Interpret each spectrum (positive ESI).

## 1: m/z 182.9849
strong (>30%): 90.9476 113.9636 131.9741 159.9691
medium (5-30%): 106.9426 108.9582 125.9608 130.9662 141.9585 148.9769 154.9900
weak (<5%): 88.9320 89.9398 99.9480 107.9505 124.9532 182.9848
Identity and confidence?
Likely iron adduct ion: FeC5H7N2O2+. It comes off at 271 s.

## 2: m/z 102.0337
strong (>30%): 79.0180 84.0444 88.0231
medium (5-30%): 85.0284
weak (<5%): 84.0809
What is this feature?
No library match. Formula: undetermined. It comes off at 275 s.

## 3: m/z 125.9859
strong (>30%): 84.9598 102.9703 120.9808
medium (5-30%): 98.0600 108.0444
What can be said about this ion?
Likely calcium adduct ion: CaC3H4NO2+. It comes off at 280 s.

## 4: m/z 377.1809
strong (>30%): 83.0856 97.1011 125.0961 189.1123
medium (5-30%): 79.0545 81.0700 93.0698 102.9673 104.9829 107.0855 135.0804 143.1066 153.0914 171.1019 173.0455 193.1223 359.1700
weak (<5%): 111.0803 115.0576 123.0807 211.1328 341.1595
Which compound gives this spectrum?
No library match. Tentative formulas, best first: C17H29O9+ 0.56; C18H25N4O5+ 0.38. Assuming C17H29O9+: fragment formulas: 359.1700 C17H27O8+, 193.1223 C12H17O2+, 189.1123 C9H17O4+, 171.1019 C9H15O3+, 153.0914 C9H13O2+, 143.1066 C8H15O2+, 135.0804 C9H11O+, 125.0961 C8H13O+, 107.0855 C8H11+, 97.1011 C7H13+, 93.0698 C7H9+, 83.0856 C6H11+, 81.0700 C6H9+, 79.0545 C6H7+. Losses from the precursor: H2O to 359.1700. It comes off at 283 s.

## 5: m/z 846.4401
strong (>30%): 133.0647 [C9H9O+]
medium (5-30%): 113.0596 [C6H9O2+] 263.1276 [C15H19O4+] 281.1379 [C15H21O5+]
weak (<5%): 95.0490 119.0855 [C9H11+] 131.0703 151.0754
Which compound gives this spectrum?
[2M+NH4]+ of C24H30O6; a weak lead is Dimethyldibenzylidene sorbitol, Cc1ccc(C2OC3COC(c4ccc(C)c(C)c4)OC3C(C(O)CO)O2)cc1C or something close to it. This ion alone may not settle the call. It comes off at 285 s.

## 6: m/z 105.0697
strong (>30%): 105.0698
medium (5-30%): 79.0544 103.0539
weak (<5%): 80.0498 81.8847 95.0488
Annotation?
Ion formula C8H9+; adduct and structure open. It comes off at 286 s.

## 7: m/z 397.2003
strong (>30%): 119.0854 [C9H11+] 133.0647 [C9H9O+]
medium (5-30%): 79.0544 [C6H7+] 105.0699 [C8H9+] 151.0751 [C9H11O2+]
weak (<5%): 76.9503 79.9675 81.0336 [C5H5O+] 91.0542 97.0648 107.0860 109.9765 123.0802 363.8396
What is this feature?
Ion formula C24H29O5+; adduct and structure open. A better scan would help confirm this. It comes off at 287 s.

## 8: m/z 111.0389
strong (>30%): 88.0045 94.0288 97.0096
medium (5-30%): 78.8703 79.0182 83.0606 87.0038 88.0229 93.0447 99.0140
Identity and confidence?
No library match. Formula: undetermined. It comes off at 290 s.

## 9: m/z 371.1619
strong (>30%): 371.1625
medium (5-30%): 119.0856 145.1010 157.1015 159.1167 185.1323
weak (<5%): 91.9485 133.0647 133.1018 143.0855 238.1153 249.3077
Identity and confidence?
Likely siloxane background ion. A better scan would help confirm this. It comes off at 290 s.

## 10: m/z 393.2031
strong (>30%): 243.1360 [C12H15N6+] 393.2035 [C21H25N6O2+ (precursor)]
weak (<5%): 173.0569 [C7H5N6+]
What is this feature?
Likely formula C21H24N6O2 ([M+H]+, ion C21H25N6O2+). A better scan would help confirm this. It comes off at 292 s.

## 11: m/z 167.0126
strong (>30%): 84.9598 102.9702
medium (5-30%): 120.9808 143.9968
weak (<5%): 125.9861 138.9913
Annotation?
Likely inorganic or metal-containing ion. It comes off at 293 s.

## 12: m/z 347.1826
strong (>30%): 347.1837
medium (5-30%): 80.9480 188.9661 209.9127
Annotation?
Tentative composition C18H28NaO5+. A better scan would help confirm this. It comes off at 294 s.

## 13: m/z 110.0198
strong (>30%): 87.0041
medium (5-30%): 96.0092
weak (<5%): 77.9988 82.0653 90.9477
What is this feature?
Likely magnesium adduct ion: MgC2H4N3O+. It comes off at 296 s.

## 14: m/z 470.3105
strong (>30%): 175.0963 [C8H15O4+] 267.1225 [C14H19O5+] 323.1483 379.2124
medium (5-30%): 83.0492 [C5H7O+] 107.0491 [C7H7O+] 149.0598 [C9H9O2+] 163.1118 [C11H15O+] 219.1742 [C15H23O+] 323.1855 [C18H27O5+] 341.1590 [C17H25O7+]
weak (<5%): 83.0846 101.0592 127.0752 [C7H11O2+] 161.0809 185.0061 217.1074 254.8730 371.1643 440.3232
Which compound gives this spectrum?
Likely formula C25H40O7 ([M+NH4]+, ion C25H44NO7+). It comes off at 298 s.
Structure candidates for C25H40O7 [M+NH4]+, most likely first: CCC(=O)OCC(CO)(CO)COC(=O)CCc1cc(C(C)(C)C)c(O)c(C(C)(C)C)c1 (in silico): 20% | not listed: 80%

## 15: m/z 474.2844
strong (>30%): 119.0854 [C9H11+] 133.1012 [C10H13+] 135.0803 [C9H11O+] 161.1325 [C12H17+]
medium (5-30%): 107.0854 [C8H11+] 111.0440 [C6H7O2+] 129.0545 [C6H9O3+] 159.1167 [C12H15+] 177.1274 [C12H17O+] 457.2571 [C27H37O6+ (NH3 lost)]
weak (<5%): 83.0493 [C5H7O+] 85.0284 121.1013 [C9H13+] 175.1114
Which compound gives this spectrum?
Likely formula C27H36O6 ([M+NH4]+, ion C27H40NO6+). It comes off at 304 s.

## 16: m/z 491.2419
strong (>30%): 257.0807 [C15H13O4+]
medium (5-30%): 177.0905 [C11H13O2+] 239.0705 [C15H11O3+] 299.1268 [C18H19O4+] 341.1389 [C20H21O5+]
weak (<5%): 299.0945
Identity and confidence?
Likely formula C30H34O6 ([M+H]+, ion C30H35O6+). It comes off at 308 s.

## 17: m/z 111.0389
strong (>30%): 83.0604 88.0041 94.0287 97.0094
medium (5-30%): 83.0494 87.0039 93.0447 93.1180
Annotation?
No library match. Formula: undetermined. It comes off at 314 s.

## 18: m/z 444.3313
strong (>30%): 89.0598 119.0855 [C9H11+] 121.0649 [C8H9O+] 133.0855 315.1790 [C16H27O6+ from *c1ccc(OCCOCCOCCOCCOCCO)cc1]
medium (5-30%): 93.0698 [C7H9+] 107.0850 [C8H11+] 120.0886 133.0646 [C9H9O+] 135.0803 [C9H11O+] 147.0804 [C10H11O+] 165.0909 [C10H13O2+] 209.1173 [C12H17O3+] 233.1897 [C16H25O+ from *CCOc1ccc(C(C)(C)CC(C)(C)C)cc1] 277.2166 427.3048 [C24H43O6+ (NH3 lost)] 444.3254
weak (<5%): 120.0969 259.3185 280.0793
Best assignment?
Likely CC(C)(C)CC(C)(C)c1ccc(OCCOCCOCCOCCOCCO)cc1 (C24H42O6, [M+NH4]+). Likely class: Benzene and substituted derivatives. It comes off at 315 s.
Structure candidates for C24H42O6 [M+NH4]+, most likely first: CC(C)(C)CC(C)(C)c1ccc(OCCOCCOCCOCCOCCO)cc1: 75% | not listed: 25%

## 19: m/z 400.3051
strong (>30%): 121.0646 [C8H9O+] 133.0647 [C9H9O+] 271.1534 [C14H23O5+]
medium (5-30%): 83.0491 [C5H7O+] 89.0597 119.0855 [C9H11+] 120.0886 133.0861 165.0907 [C10H13O2+] 233.1172
weak (<5%): 115.9779 139.1765 233.1903 360.7413
What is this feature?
[M+NH4]+ of C22H38O5; best candidate, uncertain: Triton X-45(n=4), CC(C)(C)CC(C)(C)c1ccc(OCCOCCOCCOCCO)cc1. It comes off at 315 s.
Structure candidates for C22H38O5 [M+NH4]+, most likely first: Triton X-45(n=4), CC(C)(C)CC(C)(C)c1ccc(OCCOCCOCCOCCO)cc1: 52% | not listed: 48%

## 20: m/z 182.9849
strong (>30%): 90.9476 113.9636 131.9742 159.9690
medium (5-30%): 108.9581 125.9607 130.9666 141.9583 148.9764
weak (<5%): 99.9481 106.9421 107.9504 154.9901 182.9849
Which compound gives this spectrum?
Likely inorganic or metal-containing ion. It comes off at 321 s.

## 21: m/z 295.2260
strong (>30%): 81.0700 [C6H9+] 93.0699 [C7H9+] 95.0491 [C6H7O+] 107.0855 [C8H11+] 151.1117 [C10H15O+] 277.2159 [C18H29O2+ (H2O lost)]
medium (5-30%): 79.0544 [C6H7+] 81.0336 [C5H5O+] 83.0492 [C5H7O+] 90.9767 91.0542 [C7H7+] 95.0855 [C7H11+] 105.0699 [C8H9+] 109.1012 [C8H13+] 119.0855 [C9H11+] 121.1011 [C9H13+] 125.0961 [C8H13O+] 133.1011 [C10H13+] 135.1168 [C10H15+] 147.1167 [C11H15+] 149.1326 [C11H17+] 161.1324 [C12H17+]
Which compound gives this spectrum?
Tentatively the lipid FA 18:3;O (C18H30O3, [M+H]+). It comes off at 322 s.

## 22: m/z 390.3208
strong (>30%): 81.0700 [C6H9+] 95.0855 [C7H11+] 355.2840 [C21H39O4+ (H2O + NH3 lost)]
medium (5-30%): 83.0856 [C6H11+] 85.1012 [C6H13+] 93.0698 [C7H9+] 97.1011 [C7H13+] 109.1011 [C8H13+] 111.1166 [C8H15+] 119.0854 [C9H11+] 121.1011 [C9H13+] 123.1167 [C9H15+] 133.1010 [C10H13+] 137.1323 [C10H17+] 155.1428 [C10H19O+] 245.2256 [C18H29+] 253.2529 [C17H33O+] 263.2364 [C18H31O+] 281.2469 [C18H33O2+] 299.2573 [C18H35O3+ (C3H9NO2 lost)]
weak (<5%): 147.1171 [C11H15+] 161.1325 [C12H17+]
What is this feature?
Likely the lipid MG 18:1;O (C21H40O5, [M+NH4]+). It comes off at 327 s.

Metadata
Sample origin: Homo sapiens
MS platform: Q Exactive
Method: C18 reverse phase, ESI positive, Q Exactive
Extract: methanol-water (1:1)
Material: tooth powder
Clinical group: no disease reported
Study: phase2 1000 teeth
Accession: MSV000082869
